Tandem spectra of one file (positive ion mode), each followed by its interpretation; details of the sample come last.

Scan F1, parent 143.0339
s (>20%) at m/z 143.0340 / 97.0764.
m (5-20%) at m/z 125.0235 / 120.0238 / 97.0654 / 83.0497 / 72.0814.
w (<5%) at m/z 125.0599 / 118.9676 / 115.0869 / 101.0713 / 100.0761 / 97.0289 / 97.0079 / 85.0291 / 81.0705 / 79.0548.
Ion C6H7O4+, likely [M+H]+ of C6H6O4; structure open. Eluted at 7.2 min.

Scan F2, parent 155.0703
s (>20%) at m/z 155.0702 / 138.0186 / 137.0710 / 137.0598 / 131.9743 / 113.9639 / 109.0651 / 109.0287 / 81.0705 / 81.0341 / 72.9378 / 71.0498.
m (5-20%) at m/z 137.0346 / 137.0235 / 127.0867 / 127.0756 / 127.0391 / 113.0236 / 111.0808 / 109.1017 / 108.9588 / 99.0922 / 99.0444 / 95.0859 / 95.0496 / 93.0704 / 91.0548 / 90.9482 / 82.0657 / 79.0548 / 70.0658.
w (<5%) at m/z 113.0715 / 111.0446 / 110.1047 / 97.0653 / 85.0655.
Mass differences fit H2O to 137.0598, CH2O2 to 109.0651, C2H6O to 109.0287, C2H2O3 to 81.0705. Fragments with one fitting formula: 127.0756 C7H11O2+, 127.0391 C6H7O3+, 113.0715 C5H9N2O+, 113.0236 C5H5O3+, 111.0808 C7H11O+, 111.0446 C6H7O2+, 109.0651 C7H9O+, 109.0287 C6H5O2+, 99.0444 C5H7O2+, 97.0653 C6H9O+, 95.0859 C7H11+, 95.0496 C6H7O+, 93.0704 C7H9+, 91.0548 C7H7+, 82.0657 C5H8N+. Eluted at 7.2 min.

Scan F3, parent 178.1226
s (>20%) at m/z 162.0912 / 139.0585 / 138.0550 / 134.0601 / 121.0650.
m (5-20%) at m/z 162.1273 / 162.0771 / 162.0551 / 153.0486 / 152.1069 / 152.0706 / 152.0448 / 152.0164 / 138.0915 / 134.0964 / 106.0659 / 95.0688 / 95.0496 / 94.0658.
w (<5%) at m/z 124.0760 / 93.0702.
Tentative composition C11H16NO+. Some main peaks are unassigned, so the spectrum may be mixed. Eluted at 7.2 min.

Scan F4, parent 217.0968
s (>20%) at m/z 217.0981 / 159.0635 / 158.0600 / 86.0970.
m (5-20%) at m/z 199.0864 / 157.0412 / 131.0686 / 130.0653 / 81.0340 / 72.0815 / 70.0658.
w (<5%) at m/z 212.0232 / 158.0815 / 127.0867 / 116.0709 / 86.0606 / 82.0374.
Tentative composition C12H13N2O2+. This ion alone may not settle the call. Eluted at 7.2 min.

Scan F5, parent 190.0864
s (>20%) at m/z 174.0912 / 174.0551 [C10H8NO2+] / 146.0601 [C9H8NO+] / 133.0649 [C9H9O+] / 105.0704 [C8H9+].
m (5-20%) at m/z 184.9552 / 177.0785 [C10H11NO2+•] / 175.0753 / 164.0697 / 163.0748 [C10H11O2+] / 150.0546 [C8H8NO2+] / 148.0751 [C9H10NO+] / 146.0960 [C10H12N+] / 136.0747 / 131.0721 / 123.0436 [C7H7O2+] / 118.0656 [C8H8N+].
w (<5%) at m/z 177.0411 / 162.0542 [C9H8NO2+] / 147.0434 [C9H7O2+] / 132.0441 [C8H6NO+] / 81.0339 [C5H5O+] / 70.0657 [C4H8N+].
Composition C11H12NO2+; not identified further. (p = 0.96). Eluted at 7.3 min.

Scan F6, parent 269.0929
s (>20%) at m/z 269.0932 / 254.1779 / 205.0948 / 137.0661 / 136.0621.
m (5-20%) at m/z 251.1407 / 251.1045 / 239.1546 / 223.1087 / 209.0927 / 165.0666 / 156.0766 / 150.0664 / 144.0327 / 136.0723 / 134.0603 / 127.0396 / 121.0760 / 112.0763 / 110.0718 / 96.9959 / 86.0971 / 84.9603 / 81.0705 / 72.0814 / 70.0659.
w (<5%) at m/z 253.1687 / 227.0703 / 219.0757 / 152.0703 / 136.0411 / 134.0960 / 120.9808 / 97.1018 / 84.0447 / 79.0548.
Fragments with one fitting formula: 136.0621 C5H6N5+, 127.0396 C6H7O3+, 121.0760 C7H9N2+, 110.0718 C5H8N3+, 84.0447 C4H6NO+, 79.0548 C6H7+. Eluted at 7.3 min.

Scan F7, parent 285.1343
s (>20%) at m/z 285.1343 [C15H17N4O2+ precursor] / 212.1183 [C13H14N3+] / 120.0810 [C8H10N+] / 110.0716 [C5H8N3+].
m (5-20%) at m/z 268.1079 [C15H14N3O2+] / 257.1396 [C14H17N4O+] / 166.0611 [C7H8N3O2+] / 83.0609 [C4H7N2+] / 82.0532.
[M+H]+ of C15H16N4O2; probably CYCLO(-HIS-PHE), O=C1NC(Cc2cnc[nH]2)C(=O)NC1Cc1ccccc1 or a near isomer. Likely class: Carboxylic acids and derivatives. (p = 0.71). Eluted at 7.3 min.
Candidates, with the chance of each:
  CYCLO(-HIS-PHE), O=C1NC(Cc2cnc[nH]2)C(=O)NC1Cc1ccccc1 as [M+H]+: 0.71
  Phe-his, NC(Cc1ccccc1)C(=O)NC(Cc1cnc[nH]1)C(=O)O as [M+H-H2O]+: 0.09
  none of these: 0.20

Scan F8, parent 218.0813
s (>20%) at m/z 218.0813 [C12H12NO3+ precursor] / 148.0757 [C9H10NO+] / 144.0808 [C10H10N+] / 120.0811 [C8H10N+] / 93.0578 [C6H7N+•].
m (5-20%) at m/z 212.9521 / 203.0583 / 200.1295 / 200.0831 / 200.0697 / 194.9419 / 190.0855 / 184.9566 / 176.0702 [C10H10NO2+] / 172.1333 / 172.0980 / 172.0752 [C11H10NO+] / 166.9457 / 162.0907 [C10H12NO+] / 150.0914 / 150.0553 [C8H8NO2+] / 132.0810 [C9H10N+] / 130.0653 [C9H8N+] / 122.0603 [C7H8NO+] / 121.0890 / 120.0448 [C7H6NO+] / 106.0656 [C7H8N+] / 87.1003 / 86.0971 / 70.0658 [C4H8N+].
w (<5%) at m/z 175.0628 / 174.0910 [C11H12NO+] / 159.0913 / 159.0676 / 158.0600 [C10H8NO+] / 146.0598 [C9H8NO+].
Ion C12H12NO3+, likely [M+H]+ of C12H11NO3; structure open. (p = 0.80). Eluted at 7.3 min.

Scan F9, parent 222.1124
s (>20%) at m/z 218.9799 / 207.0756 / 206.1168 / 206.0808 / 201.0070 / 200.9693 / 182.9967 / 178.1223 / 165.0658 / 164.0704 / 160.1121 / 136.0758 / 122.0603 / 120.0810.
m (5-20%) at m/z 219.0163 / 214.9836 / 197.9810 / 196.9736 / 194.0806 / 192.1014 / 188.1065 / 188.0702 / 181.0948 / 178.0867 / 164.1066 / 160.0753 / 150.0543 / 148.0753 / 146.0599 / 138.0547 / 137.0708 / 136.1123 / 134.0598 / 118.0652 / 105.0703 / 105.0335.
Ion C12H16NO3+, likely [M+H]+ of C12H15NO3; structure open. Eluted at 7.3 min.

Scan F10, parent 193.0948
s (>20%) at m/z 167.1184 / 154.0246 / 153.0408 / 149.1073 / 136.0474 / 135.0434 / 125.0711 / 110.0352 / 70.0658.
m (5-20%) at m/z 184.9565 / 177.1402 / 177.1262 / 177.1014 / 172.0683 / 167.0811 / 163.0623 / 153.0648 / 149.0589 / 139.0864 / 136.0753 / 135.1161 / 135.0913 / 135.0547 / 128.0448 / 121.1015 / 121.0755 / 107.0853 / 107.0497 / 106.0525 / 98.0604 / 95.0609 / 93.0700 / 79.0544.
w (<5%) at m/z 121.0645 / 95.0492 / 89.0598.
Composition C8H14N2NaO2+; not identified further. This ion alone may not settle the call. Some main peaks are unassigned, so the spectrum may be mixed. Eluted at 7.3 min.

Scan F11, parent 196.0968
s (>20%) at m/z 180.1014 / 180.0654 [C9H10NO3+] / 170.0271 / 152.0703 [C8H10NO2+] / 136.0757 [C8H10NO+] / 86.0605 [C4H8NO+].
m (5-20%) at m/z 174.9850 / 170.1174 / 170.0594 / 166.0495 [C8H8NO3+] / 162.0913 / 155.1180 / 152.1069 [C9H14NO+] / 152.0359 / 138.0915 [C8H12NO+] / 138.0811 / 138.0548 [C7H8NO2+] / 137.0712 / 128.0903 / 124.0758 [C7H10NO+] / 124.0396 [C6H6NO2+] / 114.0552 [C5H8NO2+] / 112.0760 [C6H10NO+] / 110.0605 [C6H8NO+] / 100.0764 [C5H10NO+] / 98.0606 [C5H8NO+] / 97.1019 [C7H13+] / 96.0810 [C6H10N+] / 93.0704 [C7H9+] / 90.9482 / 84.0816 [C5H10N+] / 84.0450 [C4H6NO+] / 83.0861 [C6H11+] / 82.0657 [C5H8N+] / 72.0814 [C4H10N+] / 70.0659 [C4H8N+].
Ion C10H14NO3+, likely [M+H]+ of C10H13NO3; structure open. (p = 0.76). Eluted at 7.3 min.

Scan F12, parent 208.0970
s (>20%) at m/z 208.0966 [C11H14NO3+ precursor] / 190.1086 / 190.0864 [C11H12NO2+] / 162.0912 [C10H12NO+] / 149.0598 [C9H9O2+] / 148.0756 [C9H10NO+].
m (5-20%) at m/z 185.0295 / 177.0785 / 172.0757 [C11H10NO+] / 162.1028 / 160.0758 [C10H10NO+] / 139.0866 / 134.0966 [C9H12N+] / 134.0713 / 134.0601 [C8H8NO+] / 111.0443 [C6H7O2+] / 110.0604 [C6H8NO+] / 107.0495 [C7H7O+] / 105.0703 [C8H9+] / 98.0605 [C5H8NO+] / 97.0527 / 96.0449 [C5H6NO+] / 70.0659 [C4H8N+].
w (<5%) at m/z 184.9565 / 178.0861 [C10H12NO2+] / 159.0672 / 144.0809 [C10H10N+] / 120.0811 [C8H10N+].
Ion C11H14NO3+, likely [M+H]+ of C11H13NO3; structure open. (p = 0.96). Eluted at 7.3 min.

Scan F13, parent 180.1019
s (>20%) at m/z 164.1070 / 164.0705 [C9H10NO2+] / 154.0862 [C8H12NO2+] / 140.0707 [C7H10NO2+] / 136.0869 / 136.0758 [C8H10NO+] / 122.0603 [C7H8NO+].
m (5-20%) at m/z 164.0163 / 154.0501 / 138.0550 [C7H8NO2+] / 137.0598 [C8H9O2+] / 136.1118 [C9H14N+] / 126.0914 [C7H12NO+] / 126.0553 [C6H8NO2+] / 123.0443 [C7H7O2+] / 121.0650 [C8H9O+] / 112.0760 [C6H10NO+] / 112.0396 [C5H6NO2+] / 110.0605 [C6H8NO+] / 109.0651 [C7H9O+] / 109.0527 / 108.0809 [C7H10N+] / 108.0449 [C6H6NO+] / 96.0447 [C5H6NO+] / 94.0657 [C6H8N+] / 91.0548 [C7H7+] / 87.0445 [C4H7O2+] / 84.0813 [C5H10N+] / 84.0450 [C4H6NO+] / 83.0860 [C6H11+] / 82.0658 [C5H8N+] / 81.0705 [C6H9+] / 80.0501 [C5H6N+] / 70.0658 [C4H8N+].
w (<5%) at m/z 111.0920 / 98.0604 [C5H8NO+].
Composition C10H14NO2+; not identified further. (p = 0.96). Eluted at 7.3 min.

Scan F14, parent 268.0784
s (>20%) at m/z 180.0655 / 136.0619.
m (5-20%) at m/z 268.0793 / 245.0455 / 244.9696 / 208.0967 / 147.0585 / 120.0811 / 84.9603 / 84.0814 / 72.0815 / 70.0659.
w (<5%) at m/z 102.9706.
Fragments with one fitting formula: 136.0619 C5H6N5+, 84.0814 C5H10N+. Eluted at 7.3 min.

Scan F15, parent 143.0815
s (>20%) at m/z 115.0868 [C5H11N2O+] / 72.0814 [C4H10N+].
m (5-20%) at m/z 143.0814 [C6H11N2O2+ precursor].
Ion C6H11N2O2+, likely [M+H]+ of C6H10N2O2; structure open. (p = 0.78). Eluted at 7.3 min.

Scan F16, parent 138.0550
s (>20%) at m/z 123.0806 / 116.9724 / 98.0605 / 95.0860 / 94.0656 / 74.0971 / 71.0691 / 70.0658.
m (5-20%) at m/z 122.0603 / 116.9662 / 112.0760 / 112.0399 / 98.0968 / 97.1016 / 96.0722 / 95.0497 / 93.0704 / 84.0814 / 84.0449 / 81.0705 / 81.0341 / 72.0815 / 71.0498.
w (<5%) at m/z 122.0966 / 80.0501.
Tentative composition C7H8NO2+. Some main peaks are unassigned, so the spectrum may be mixed. Eluted at 7.4 min.

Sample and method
Organism: Streptomyces scabiei
Acquired on: Q Exactive
Medium: modified MYM agar
Strain: 87.22
Genotype: wild type
Extract: ethyl acetate
Title: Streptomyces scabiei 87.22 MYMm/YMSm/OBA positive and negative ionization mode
